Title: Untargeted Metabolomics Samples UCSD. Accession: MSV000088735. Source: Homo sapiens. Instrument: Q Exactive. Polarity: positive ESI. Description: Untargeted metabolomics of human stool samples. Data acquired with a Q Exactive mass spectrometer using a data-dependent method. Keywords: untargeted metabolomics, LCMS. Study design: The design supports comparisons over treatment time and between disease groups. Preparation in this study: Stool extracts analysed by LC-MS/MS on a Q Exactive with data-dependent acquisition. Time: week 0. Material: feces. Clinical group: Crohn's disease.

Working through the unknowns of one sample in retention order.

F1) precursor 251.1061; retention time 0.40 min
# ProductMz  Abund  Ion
56.050  7  C3H6N+
70.065  4
72.081  3
74.060  47  C3H8NO+
84.045  4  C4H6NO+
84.081  3
86.097  25  C5H12N+
103.123  11  C5H15N2+
104.053  9  C4H10NS+
110.071  11
117.055  4  C5H9O3+
120.081  29  C8H10N+
121.084  4
129.102  2
133.032  8  C5H9O2S+
136.062  26
136.076  23  C8H10NO+
137.046  100
150.059  31  C5H12NO2S+
157.097  6  C7H13N2O2+ (C2H6O2S lost)
166.061  3
178.134  3
190.054  10  C7H12NO3S+ (C2H7NO lost)
205.101  2
206.118  4
223.155  3
233.165  4
251.106  8  C9H19N2O4S+ precursor
Which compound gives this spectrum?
Composition C9H19N2O4S+; not identified further. Class: Carboxylic acids and derivatives.

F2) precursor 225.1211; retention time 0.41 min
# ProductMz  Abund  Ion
70.065  4  C4H8N+
72.081  2  C4H10N+
74.006  1
78.967  2
82.065  2  C5H8N+
83.061  1
84.045  4  C4H6NO+
84.081  2  C5H10N+
86.096  5  C5H12N+
90.977  1
91.891  1
107.086  1
110.071  10
112.037  21  C3H7NNaO2+
113.040  1
116.071  4  C5H10NO2+
120.012  2
124.087  2
124.952  1
128.032  2  C3H7NNaO3+ (C6H11N lost)
129.102  2  C6H13N2O+ (C3H5NaO2 lost)
136.973  2
139.051  1
154.048  1  C5H9NNaO3+ (C4H9N lost)
154.084  4  C6H13NNaO2+ (C3H5NO lost)
156.077  3
164.082  2
175.119  1
180.088  13
180.113  1
196.974  5
204.018  1
207.113  1
209.103  1
209.129  3
225.121  100  C9H18N2NaO3+ precursor
Annotation?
Likely formula C9H18N2O3 ([M+Na]+, ion C9H18N2NaO3+). This scan alone may not settle the call.
Candidates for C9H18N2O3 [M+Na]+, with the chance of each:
- Ala-Leu, CC(C)CC(NC(=O)C(C)N)C(=O)O: 0.08
- Leu-ala, CC(C)CC(N)C(=O)NC(C)C(=O)O: 0.07
- Ala-Ile, CCC(C)C(NC(=O)C(C)N)C(=O)O: 0.04
- H-ile-ala-oh, CCC(C)C(N)C(=O)NC(C)C(=O)O: 0.03
- not listed: 0.78

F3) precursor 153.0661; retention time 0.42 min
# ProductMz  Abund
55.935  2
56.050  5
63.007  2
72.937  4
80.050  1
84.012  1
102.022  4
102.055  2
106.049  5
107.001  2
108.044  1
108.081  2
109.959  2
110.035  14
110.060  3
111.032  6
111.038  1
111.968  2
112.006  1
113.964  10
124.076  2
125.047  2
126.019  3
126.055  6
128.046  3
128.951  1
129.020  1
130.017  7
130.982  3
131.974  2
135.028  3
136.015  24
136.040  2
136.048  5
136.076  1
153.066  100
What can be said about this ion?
Likely formula C7H8N2O2 ([M+H]+, ion C7H9N2O2+).

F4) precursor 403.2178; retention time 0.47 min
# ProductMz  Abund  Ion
70.065  100  C4H8N+
72.081  89  C4H10N+
74.060  22  C3H8NO+
84.045  9  C4H6NO+
84.081  17  C5H10N+
86.097  34  C5H12N+
87.056  12  C3H7N2O+
101.071  15  C4H9N2O+
110.071  8  C5H8N3+
116.071  9  C5H10NO2+
118.087  12  C5H12NO2+
120.066  10  C4H10NO3+
120.081  7  C8H10N+
129.103  31  C6H13N2O+
145.097  14  C6H13N2O2+
152.071  9  C8H10NO2+
157.097  44  C7H13N2O2+
159.077  15  C6H11N2O3+
169.061  7  C7H9N2O3+
169.134  9  C9H17N2O+
173.093  11  C7H13N2O3+
173.129  21  C8H17N2O2+
176.103  7  C6H14N3O3+
185.093  30  C8H13N2O3+
186.088  10  C7H12N3O3+
199.145  7  C10H19N2O2+
201.124  26  C9H17N2O3+
203.103  79  C8H15N2O4+
204.098  7  C7H14N3O4+
215.103  7  C9H15N2O4+
216.098  12  C8H14N3O4+
219.134  12  C9H19N2O4+
232.129  10  C9H18N3O4+
284.161  12  C13H22N3O4+
290.146  7
299.076  10
Best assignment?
Likely formula C17H30N4O7 ([M+H]+, ion C17H31N4O7+).
Candidates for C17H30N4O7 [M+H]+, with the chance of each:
- CC(C)C(NC(=O)C1CCCN1C(=O)C(N)CO)C(=O)NC(C(=O)O)C(C)O (in silico): 0.13
- not listed: 0.87

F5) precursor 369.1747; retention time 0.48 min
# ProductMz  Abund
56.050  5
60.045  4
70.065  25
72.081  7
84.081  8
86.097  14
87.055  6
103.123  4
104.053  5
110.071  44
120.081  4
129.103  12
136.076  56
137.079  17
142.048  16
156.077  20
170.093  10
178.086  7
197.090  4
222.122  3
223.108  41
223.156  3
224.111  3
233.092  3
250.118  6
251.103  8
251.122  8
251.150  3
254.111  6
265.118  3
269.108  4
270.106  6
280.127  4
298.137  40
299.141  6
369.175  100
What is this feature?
Low-mass fragments fit 170.093 C7H12N3O2+, 156.077 C6H10N3O2+, 136.076 C8H10NO+, 129.103 C6H13N2O+, 120.081 C8H10N+, 110.071 C5H8N3+, 103.123 C5H15N2+, 87.055 C3H7N2O+, 86.097 C5H12N+, 84.081 C5H10N+, 72.081 C4H10N+, 70.065 C4H8N+, 60.045 C2H6NO+, 56.050 C3H6N+.

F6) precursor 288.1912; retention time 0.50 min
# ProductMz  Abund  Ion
60.045  23  C2H6NO+
70.065  20  C4H8N+
72.081  70  C4H10N+
73.084  3
74.060  8  C3H8NO+
75.056  11  C2H7N2O+
84.045  3
84.081  4  C5H10N+
86.097  100  C5H12N+
87.055  9  C3H7N2O+
100.076  6  C5H10NO+
101.071  3
102.055  4  C4H8NO2+
105.066  4
116.071  4  C5H10NO2+
118.087  6  C5H12NO2+
120.066  15  C4H10NO3+
128.107  9  C7H14NO+
129.102  5  C6H13N2O+
142.048  6
143.118  84  C7H15N2O+
159.077  4  C6H11N2O3+
171.113  11  C8H15N2O2+
171.149  26  C9H19N2O+
173.129  98  C8H17N2O2+
175.108  6  C7H15N2O3+
175.119  8
185.165  24  C10H21N2O+
187.145  12  C9H19N2O2+
189.124  3
199.145  8  C10H19N2O2+ (C3H7NO2 lost)
201.124  13  C9H17N2O3+ (C4H9NO lost)
213.160  8  C11H21N2O2+ (C2H5NO2 lost)
215.139  4
243.080  4
272.160  7  C12H22N3O4+ (CH4 lost)
What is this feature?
Likely formula C13H25N3O4 ([M+H]+, ion C13H26N3O4+). This scan alone may not settle the call.
Candidates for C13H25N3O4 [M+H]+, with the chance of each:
- Gly-Ile-Val, CCC(C)C(NC(=O)CN)C(=O)NC(C(=O)O)C(C)C: 0.31
- Gly-Leu-Val, CC(C)CC(NC(=O)CN)C(=O)NC(C(=O)O)C(C)C: 0.06
- Ala-Val-Val, CC(N)C(=O)NC(C(=O)NC(C(=O)O)C(C)C)C(C)C: 0.04
- not listed: 0.59

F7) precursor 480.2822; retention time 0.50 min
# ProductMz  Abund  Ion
70.065  21  C4H8N+
72.081  9  C4H10N+
84.044  7  C4H6NO+
84.081  40  C5H10N+
86.096  12  C5H12N+
101.107  6  C5H13N2+
110.071  9  C5H8N3+
115.087  5  C5H11N2O+
120.081  50  C8H10N+
126.055  8  C6H8NO2+
129.102  100  C6H13N2O+
136.076  28  C8H10NO+
138.055  35  C7H8NO2+
139.059  10
140.082  8  C6H10N3O+
144.066  6  C6H10NO3+
152.057  10  C5H6N5O+
152.082  5  C7H10N3O+
155.082  9  C7H11N2O2+
156.077  7  C6H10N3O2+
166.087  7  C9H12NO2+
168.066  11  C8H10NO3+
183.150  5  C10H19N2O+
186.077  11  C8H12NO4+
197.104  29  C8H13N4O2+
204.087  17  C8H14NO5+
210.050  6
214.130  12  C8H16N5O2+
221.092  10  C11H13N2O3+
230.150  9  C10H20N3O3+
232.140  6  C8H18N5O3+
233.087  5
253.118  10  C12H17N2O4+
263.098  26
267.134  5  C13H19N2O4+
480.286  6  C23H38N5O6+ precursor
Annotation?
Likely formula C23H37N5O6 ([M+H]+, ion C23H38N5O6+).

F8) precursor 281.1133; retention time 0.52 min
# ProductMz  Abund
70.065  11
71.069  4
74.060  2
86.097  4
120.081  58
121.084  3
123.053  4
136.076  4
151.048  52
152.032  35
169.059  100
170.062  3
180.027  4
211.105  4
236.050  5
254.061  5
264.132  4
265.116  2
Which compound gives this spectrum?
Composition C13H17N2O5+; not identified further. This scan alone may not settle the call. Much of the strong signal is not assigned to this ion.
